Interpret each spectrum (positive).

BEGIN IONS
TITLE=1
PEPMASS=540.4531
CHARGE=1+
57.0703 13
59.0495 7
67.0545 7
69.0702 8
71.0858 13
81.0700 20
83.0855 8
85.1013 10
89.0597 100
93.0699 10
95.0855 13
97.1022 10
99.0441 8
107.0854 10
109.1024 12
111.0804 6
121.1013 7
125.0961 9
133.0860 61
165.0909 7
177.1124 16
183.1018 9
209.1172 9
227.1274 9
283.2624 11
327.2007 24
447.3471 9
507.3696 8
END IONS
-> Small ions: 121.1013 C9H13+, 107.0854 C8H11+, 97.1022 C7H13+, 95.0855 C7H11+, 93.0699 C7H9+, 89.0597 C4H9O2+, 85.1013 C6H13+, 83.0855 C6H11+, 81.0700 C6H9+, 71.0858 C5H11+, 69.0702 C5H9+, 67.0545 C5H7+, 59.0495 C3H7O+, 57.0703 C4H9+. Commonly read as 89.0597 (polyethylene glycol unit), though other structures fit. No confident formula. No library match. Retention 5.6 min.

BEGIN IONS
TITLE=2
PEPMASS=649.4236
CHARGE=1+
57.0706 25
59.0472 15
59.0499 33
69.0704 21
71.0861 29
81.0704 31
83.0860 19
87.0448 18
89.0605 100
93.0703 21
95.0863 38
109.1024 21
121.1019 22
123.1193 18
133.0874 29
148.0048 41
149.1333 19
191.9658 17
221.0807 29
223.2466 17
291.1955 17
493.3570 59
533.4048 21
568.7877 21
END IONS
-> Small ions: 149.1333 C11H17+, 121.1019 C9H13+, 95.0863 C7H11+, 93.0703 C7H9+, 89.0605 C4H9O2+, 87.0448 C4H7O2+, 83.0860 C6H11+, 81.0704 C6H9+, 71.0861 C5H11+, 69.0704 C5H9+, 59.0499 C3H7O+, 57.0706 C4H9+. Commonly read as 89.0605 (polyethylene glycol unit), though other structures fit. No confident formula. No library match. Retention 5.8 min.

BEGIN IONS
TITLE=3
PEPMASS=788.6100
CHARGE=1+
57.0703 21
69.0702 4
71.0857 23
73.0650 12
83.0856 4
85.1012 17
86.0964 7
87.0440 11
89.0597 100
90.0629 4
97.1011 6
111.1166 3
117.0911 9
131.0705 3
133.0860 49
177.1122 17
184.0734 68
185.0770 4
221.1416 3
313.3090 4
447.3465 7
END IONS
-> Small ions: 97.1011 C7H13+, 89.0597 C4H9O2+, 87.0440 C4H7O2+, 86.0964 C5H12N+, 85.1012 C6H13+, 71.0857 C5H11+, 57.0703 C4H9+. Commonly read as 89.0597 (polyethylene glycol unit), though other structures fit. No confident formula. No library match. Retention 5.8 min.

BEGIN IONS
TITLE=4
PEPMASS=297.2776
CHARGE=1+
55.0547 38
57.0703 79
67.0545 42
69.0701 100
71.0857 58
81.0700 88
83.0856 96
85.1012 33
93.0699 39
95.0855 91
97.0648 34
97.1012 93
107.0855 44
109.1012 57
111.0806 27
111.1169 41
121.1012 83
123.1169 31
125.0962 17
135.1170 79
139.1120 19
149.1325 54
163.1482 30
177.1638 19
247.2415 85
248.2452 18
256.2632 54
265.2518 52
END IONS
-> A weak lead: FA 18:1 methyl ester, C19H36O2, [M+H]+. Retention 5.6 min.
Annotated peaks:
- 265.2518 C18H33O+ (CH4O lost)
- 247.2415 C18H31+ (CH6O2 lost)
- 163.1482 C12H19+
- 149.1325 C11H17+
- 139.1120 C9H15O+
- 135.1170 C10H15+
- 123.1169 C9H15+
- 121.1012 C9H13+
- 111.1169 C8H15+
- 111.0806 C7H11O+
- 109.1012 C8H13+
- 107.0855 C8H11+
- 97.1012 C7H13+
- 97.0648 C6H9O+
- 95.0855 C7H11+
- 93.0699 C7H9+
- 85.1012 C6H13+
- 83.0856 C6H11+
- 81.0700 C6H9+
- 71.0857 C5H11+
- 69.0701 C5H9+
- 67.0545 C5H7+
- 57.0703 C4H9+
- 55.0547 C4H7+

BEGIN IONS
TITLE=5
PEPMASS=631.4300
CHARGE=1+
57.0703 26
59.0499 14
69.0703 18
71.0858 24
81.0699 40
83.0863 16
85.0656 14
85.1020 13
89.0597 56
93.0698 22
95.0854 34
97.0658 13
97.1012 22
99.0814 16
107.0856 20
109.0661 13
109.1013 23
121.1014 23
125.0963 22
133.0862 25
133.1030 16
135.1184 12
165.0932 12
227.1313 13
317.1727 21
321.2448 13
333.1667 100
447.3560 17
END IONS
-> Small ions: 133.0862 C6H13O3+, 121.1014 C9H13+, 109.1013 C8H13+, 107.0856 C8H11+, 99.0814 C6H11O+, 97.1012 C7H13+, 95.0854 C7H11+, 93.0698 C7H9+, 89.0597 C4H9O2+, 85.1020 C6H13+, 85.0656 C5H9O+, 83.0863 C6H11+, 81.0699 C6H9+, 71.0858 C5H11+, 69.0703 C5H9+, 59.0499 C3H7O+, 57.0703 C4H9+. Commonly read as 133.0862 (polyethylene glycol unit), 89.0597 (polyethylene glycol unit), though other structures fit. No confident formula. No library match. Retention 5.6 min.

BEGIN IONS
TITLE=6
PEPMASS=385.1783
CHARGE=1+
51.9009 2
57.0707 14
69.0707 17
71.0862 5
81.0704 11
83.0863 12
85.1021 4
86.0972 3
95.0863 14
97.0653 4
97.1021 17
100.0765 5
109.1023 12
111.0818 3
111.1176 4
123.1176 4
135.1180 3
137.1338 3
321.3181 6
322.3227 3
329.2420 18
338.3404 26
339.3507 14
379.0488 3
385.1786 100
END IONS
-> Small ions: 123.1176 C9H15+, 111.1176 C8H15+, 100.0765 C5H10NO+, 97.1021 C7H13+, 97.0653 C6H9O+, 95.0863 C7H11+, 86.0972 C5H12N+, 85.1021 C6H13+, 83.0863 C6H11+, 81.0704 C6H9+, 71.0862 C5H11+, 69.0707 C5H9+, 57.0707 C4H9+. No confident formula. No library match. Retention 5.8 min.

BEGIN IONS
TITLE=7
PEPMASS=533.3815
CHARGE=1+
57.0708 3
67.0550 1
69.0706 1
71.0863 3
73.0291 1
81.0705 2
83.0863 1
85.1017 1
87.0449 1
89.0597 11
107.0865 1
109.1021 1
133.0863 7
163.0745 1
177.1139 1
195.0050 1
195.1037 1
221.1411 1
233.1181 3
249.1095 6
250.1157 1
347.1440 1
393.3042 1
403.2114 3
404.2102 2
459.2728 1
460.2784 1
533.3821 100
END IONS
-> Tentative composition C30H54NaO6+. Another ion of the same compound would help confirm this. Retention 5.8 min.
Annotated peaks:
- 533.3821 C30H54NaO6+ (precursor)
- 249.1095 C12H18NaO4+
- 233.1181 C14H17O3+
- 163.0745 C10H11O2+
- 109.1021 C8H13+
- 107.0865 C8H11+
- 87.0449 C4H7O2+
- 85.1017 C6H13+
- 83.0863 C6H11+
- 81.0705 C6H9+
- 73.0291 C3H5O2+
- 71.0863 C5H11+
- 69.0706 C5H9+
- 67.0550 C5H7+
- 57.0708 C4H9+

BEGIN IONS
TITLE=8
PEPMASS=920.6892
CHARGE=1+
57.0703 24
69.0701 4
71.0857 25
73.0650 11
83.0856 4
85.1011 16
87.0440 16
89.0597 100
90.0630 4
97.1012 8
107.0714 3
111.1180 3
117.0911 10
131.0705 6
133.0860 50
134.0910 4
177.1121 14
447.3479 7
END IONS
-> Likely CCCCCCCCCCCCCCCCOCCOCCOCCOCCOCCOCCOCCOCCOCCOCCOCCOCCOCCOCCOCCO or a close isomer (C46H94O16, [M+NH4]+). Retention 5.8 min.
Annotated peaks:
- 447.3479 C28H47O4+
- 177.1121 C8H17O4+
- 133.0860 C6H13O3+
- 131.0705 C6H11O3+
- 117.0911 C6H13O2+
- 97.1012 C7H13+
- 89.0597 C4H9O2+
- 87.0440 C4H7O2+
- 85.1011 C6H13+
- 83.0856 C6H11+
- 73.0650 C4H9O+
- 71.0857 C5H11+
- 69.0701 C5H9+
- 57.0703 C4H9+
Ranked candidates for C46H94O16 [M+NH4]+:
- CCCCCCCCCCCCCCCCOCCOCCOCCOCCOCCOCCOCCOCCOCCOCCOCCOCCOCCOCCOCCO: 0.72
- other: 0.28

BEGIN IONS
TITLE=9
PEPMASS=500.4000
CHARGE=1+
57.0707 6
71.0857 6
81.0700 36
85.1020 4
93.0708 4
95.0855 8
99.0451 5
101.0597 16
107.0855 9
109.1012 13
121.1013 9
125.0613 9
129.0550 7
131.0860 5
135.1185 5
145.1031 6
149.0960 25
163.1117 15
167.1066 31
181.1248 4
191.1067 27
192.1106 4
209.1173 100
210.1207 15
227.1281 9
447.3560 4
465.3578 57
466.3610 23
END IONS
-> Small ions: 129.0550 C6H9O3+, 121.1013 C9H13+, 109.1012 C8H13+, 107.0855 C8H11+, 95.0855 C7H11+, 81.0700 C6H9+, 71.0857 C5H11+, 57.0707 C4H9+. No confident formula. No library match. Retention 5.8 min.

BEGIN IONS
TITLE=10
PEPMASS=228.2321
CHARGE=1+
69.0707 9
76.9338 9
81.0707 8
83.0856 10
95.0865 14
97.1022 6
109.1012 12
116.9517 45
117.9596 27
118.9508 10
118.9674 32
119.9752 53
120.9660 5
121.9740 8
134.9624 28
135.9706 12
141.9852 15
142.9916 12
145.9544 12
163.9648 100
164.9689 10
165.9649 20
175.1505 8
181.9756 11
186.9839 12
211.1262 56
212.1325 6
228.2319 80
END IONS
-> Composition C14H30NO+; not identified further. This scan alone may not settle the call. Much of the strong signal is not assigned to this ion. Retention 5.6 min.

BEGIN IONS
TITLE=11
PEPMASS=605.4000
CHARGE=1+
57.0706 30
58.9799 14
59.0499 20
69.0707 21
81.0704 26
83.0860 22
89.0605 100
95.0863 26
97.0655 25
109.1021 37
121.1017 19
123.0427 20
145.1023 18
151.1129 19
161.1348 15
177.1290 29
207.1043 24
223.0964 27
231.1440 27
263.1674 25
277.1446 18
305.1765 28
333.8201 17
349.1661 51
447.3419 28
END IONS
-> Small ions: 121.1017 C9H13+, 109.1021 C8H13+, 97.0655 C6H9O+, 95.0863 C7H11+, 89.0605 C4H9O2+, 83.0860 C6H11+, 81.0704 C6H9+, 69.0707 C5H9+, 59.0499 C3H7O+, 57.0706 C4H9+. Commonly read as 89.0605 (polyethylene glycol unit), though other structures fit. No confident formula. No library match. Retention 5.8 min.

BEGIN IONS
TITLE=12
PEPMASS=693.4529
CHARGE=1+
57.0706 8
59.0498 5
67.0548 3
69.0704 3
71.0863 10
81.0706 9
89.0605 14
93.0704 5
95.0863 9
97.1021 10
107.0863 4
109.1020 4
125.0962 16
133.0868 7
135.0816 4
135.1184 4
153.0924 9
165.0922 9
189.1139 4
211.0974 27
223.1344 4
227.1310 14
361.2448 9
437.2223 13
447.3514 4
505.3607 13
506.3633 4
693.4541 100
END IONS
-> Tentative composition C37H66NaO10+. Retention 5.8 min.
Annotated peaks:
- 693.4541 C37H66NaO10+ (precursor)
- 211.0974 C11H15O4+
- 109.1020 C8H13+
- 107.0863 C8H11+
- 97.1021 C7H13+
- 95.0863 C7H11+
- 93.0704 C7H9+
- 81.0706 C6H9+
- 71.0863 C5H11+
- 69.0704 C5H9+
- 67.0548 C5H7+
- 59.0498 C3H7O+
- 57.0706 C4H9+

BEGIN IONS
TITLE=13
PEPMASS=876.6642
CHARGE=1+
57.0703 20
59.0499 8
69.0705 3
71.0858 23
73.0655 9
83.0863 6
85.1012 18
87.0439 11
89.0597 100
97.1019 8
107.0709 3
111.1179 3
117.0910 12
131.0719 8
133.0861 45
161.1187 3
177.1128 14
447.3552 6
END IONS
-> [M+NH4]+ of C44H90O15; a weak lead is CCCCCCCCCCCCCCCCOCCOCCOCCOCCOCCOCCOCCOCCOCCOCCOCCOCCOCCOCCO or something close to it. Class: Organooxygen compounds. Retention 5.8 min.
Annotated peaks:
- 177.1128 C8H17O4+
- 133.0861 C6H13O3+
- 117.0910 C6H13O2+
- 97.1019 C7H13+
- 89.0597 C4H9O2+
- 87.0439 C4H7O2+
- 85.1012 C6H13+
- 83.0863 C6H11+
- 73.0655 C4H9O+
- 71.0858 C5H11+
- 59.0499 C3H7O+
- 57.0703 C4H9+
Ranked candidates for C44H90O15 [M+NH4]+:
- CCCCCCCCCCCCCCCCOCCOCCOCCOCCOCCOCCOCCOCCOCCOCCOCCOCCOCCOCCO: 0.60
- other: 0.40

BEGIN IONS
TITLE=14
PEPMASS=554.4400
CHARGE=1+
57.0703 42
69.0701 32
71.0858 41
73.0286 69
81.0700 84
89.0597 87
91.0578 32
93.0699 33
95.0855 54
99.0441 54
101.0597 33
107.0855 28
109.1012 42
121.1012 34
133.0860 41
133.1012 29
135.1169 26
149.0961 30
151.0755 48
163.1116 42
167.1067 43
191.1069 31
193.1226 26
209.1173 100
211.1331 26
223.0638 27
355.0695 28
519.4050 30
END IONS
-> Likely formula C32H56O6 ([M+NH4]+, ion C32H60NO6+). This scan alone may not settle the call. Retention 5.6 min.
Annotated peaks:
- 519.4050 C32H55O5+ (H2O + NH3 lost)
- 211.1331 C12H19O3+
- 209.1173 C12H17O3+
- 193.1226 C12H17O2+
- 191.1069 C12H15O2+
- 167.1067 C10H15O2+
- 163.1116 C11H15O+
- 151.0755 C9H11O2+
- 149.0961 C10H13O+
- 135.1169 C10H15+
- 133.1012 C10H13+
- 121.1012 C9H13+
- 109.1012 C8H13+
- 107.0855 C8H11+
- 101.0597 C5H9O2+
- 99.0441 C5H7O2+
- 95.0855 C7H11+
- 93.0699 C7H9+
- 81.0700 C6H9+
- 73.0286 C3H5O2+
- 71.0858 C5H11+
- 69.0701 C5H9+
- 57.0703 C4H9+

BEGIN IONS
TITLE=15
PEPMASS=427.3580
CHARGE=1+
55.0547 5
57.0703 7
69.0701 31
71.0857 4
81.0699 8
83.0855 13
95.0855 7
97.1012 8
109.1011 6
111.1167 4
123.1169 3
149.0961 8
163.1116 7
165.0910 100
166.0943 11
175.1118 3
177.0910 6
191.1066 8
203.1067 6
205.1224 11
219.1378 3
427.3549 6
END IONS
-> Likely formula C29H46O2 ([M+H]+, ion C29H47O2+). Class: Prenol lipids. Retention 5.6 min.
Annotated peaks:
- 427.3549 C29H47O2+ (precursor)
- 205.1224 C13H17O2+
- 203.1067 C13H15O2+
- 191.1066 C12H15O2+
- 177.0910 C11H13O2+
- 165.0910 C10H13O2+
- 163.1116 C11H15O+
- 149.0961 C10H13O+
- 109.1011 C8H13+
- 97.1012 C7H13+
- 95.0855 C7H11+
- 83.0855 C6H11+
- 81.0699 C6H9+
- 69.0701 C5H9+
- 57.0703 C4H9+
- 55.0547 C4H7+
Ranked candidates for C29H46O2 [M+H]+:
- CC(C)=CCCC(C)=CCCC(C)CCCC1(C)CCc2c(C)c(O)c(C)c(C)c2O1: 0.49
- other: 0.51

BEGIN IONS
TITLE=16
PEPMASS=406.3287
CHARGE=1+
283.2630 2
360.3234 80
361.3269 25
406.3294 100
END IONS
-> Tentative composition C25H44NO3+. This scan alone may not settle the call. Retention 5.7 min.

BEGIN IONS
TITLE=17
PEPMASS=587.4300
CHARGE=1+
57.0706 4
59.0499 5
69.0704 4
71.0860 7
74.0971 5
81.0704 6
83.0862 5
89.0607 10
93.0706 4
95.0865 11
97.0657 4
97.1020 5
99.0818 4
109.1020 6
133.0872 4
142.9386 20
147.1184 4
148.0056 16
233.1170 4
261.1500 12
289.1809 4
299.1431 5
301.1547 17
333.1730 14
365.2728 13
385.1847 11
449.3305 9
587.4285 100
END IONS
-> Small ions: 109.1020 C8H13+, 97.1020 C7H13+, 97.0657 C6H9O+, 95.0865 C7H11+, 93.0706 C7H9+, 89.0607 C4H9O2+, 83.0862 C6H11+, 81.0704 C6H9+, 74.0971 C4H12N+, 71.0860 C5H11+, 69.0704 C5H9+, 59.0499 C3H7O+, 57.0706 C4H9+. Commonly read as 89.0607 (polyethylene glycol unit), though other structures fit. No confident formula. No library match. Retention 5.8 min.

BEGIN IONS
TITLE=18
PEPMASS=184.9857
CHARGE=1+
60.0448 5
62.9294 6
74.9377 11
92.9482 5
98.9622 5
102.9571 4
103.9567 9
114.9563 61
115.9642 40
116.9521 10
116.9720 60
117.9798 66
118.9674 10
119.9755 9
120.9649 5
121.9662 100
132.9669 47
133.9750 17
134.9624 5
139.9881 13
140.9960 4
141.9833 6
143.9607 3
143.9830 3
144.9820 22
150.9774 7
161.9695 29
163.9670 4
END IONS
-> Likely inorganic or metal-containing ion. Retention 5.8 min.

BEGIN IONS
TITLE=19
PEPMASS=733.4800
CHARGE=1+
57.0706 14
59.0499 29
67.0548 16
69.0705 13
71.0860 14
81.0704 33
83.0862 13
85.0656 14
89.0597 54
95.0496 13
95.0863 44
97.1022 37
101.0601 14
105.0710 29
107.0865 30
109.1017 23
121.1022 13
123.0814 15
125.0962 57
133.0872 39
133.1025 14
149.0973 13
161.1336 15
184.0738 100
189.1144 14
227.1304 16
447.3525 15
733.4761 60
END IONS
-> Small ions: 121.1022 C9H13+, 109.1017 C8H13+, 107.0865 C8H11+, 101.0601 C5H9O2+, 97.1022 C7H13+, 95.0863 C7H11+, 95.0496 C6H7O+, 89.0597 C4H9O2+, 85.0656 C5H9O+, 83.0862 C6H11+, 81.0704 C6H9+, 71.0860 C5H11+, 69.0705 C5H9+, 67.0548 C5H7+, 59.0499 C3H7O+, 57.0706 C4H9+. Commonly read as 89.0597 (polyethylene glycol unit), though other structures fit. No confident formula. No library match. Retention 5.6 min.

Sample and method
Organism or sample type: Homo sapiens
Mass spectrometer: Q Exactive
Preparation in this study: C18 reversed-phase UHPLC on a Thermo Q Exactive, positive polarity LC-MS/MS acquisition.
Material: feces
Method: C18 RP-UHPLC, positive mode, Q Exactive
Title: ONR HumanStudy
